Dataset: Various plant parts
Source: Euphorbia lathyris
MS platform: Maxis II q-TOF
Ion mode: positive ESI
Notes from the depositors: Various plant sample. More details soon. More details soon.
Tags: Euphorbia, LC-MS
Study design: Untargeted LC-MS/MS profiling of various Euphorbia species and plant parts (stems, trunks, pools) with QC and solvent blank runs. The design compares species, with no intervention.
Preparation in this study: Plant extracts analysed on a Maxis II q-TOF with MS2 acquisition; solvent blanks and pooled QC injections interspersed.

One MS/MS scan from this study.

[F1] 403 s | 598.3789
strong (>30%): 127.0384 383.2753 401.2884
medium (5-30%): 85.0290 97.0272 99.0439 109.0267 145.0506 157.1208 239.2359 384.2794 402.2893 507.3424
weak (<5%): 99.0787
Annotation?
C28H56NO12+; most likely C28H52O12 as [M+NH4]+. No structure assigned. Estimated probability 0.81.
Possible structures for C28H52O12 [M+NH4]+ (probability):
  CCCCCCCCCCCCCCCC(=O)OCC1OC(OC2(CO)OC(CO)C(O)C2O)C(O)C(O)C1O 0.18
  CCCCCCCCCCCCCCCC(=O)OCC1OC(CO)(OC2OC(CO)C(O)C(O)C2O)C(O)C1O 0.16
  alpha,alpha'-Trehalose 6-palmitate, CCCCCCCCCCCCCCCC(=O)OCC1OC(OC2OC(CO)C(O)C(O)C2O)C(O)C(O)C1O 0.11
  CCCCCCCCCCCCCCCC(=O)OCC1(OC2OC(CO)C(O)C(O)C2O)OC(CO)C(O)C1O 0.03
  CCCCCCCCCCCCCCCC(=O)OC1C(O)C(CO)OC(OC2OC(CO)C(O)C(O)C2O)C1O 0.03
  not listed 0.49
Peaks:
  85.0290: C4H5O2+
  97.0272: C5H5O2+
  99.0439: C5H7O2+
  109.0267: C6H5O2+
  127.0384: C6H7O3+
  157.1208: C9H17O2+
  239.2359: C16H31O+
  401.2884: C22H41O6+ (loss of C6H15NO6)
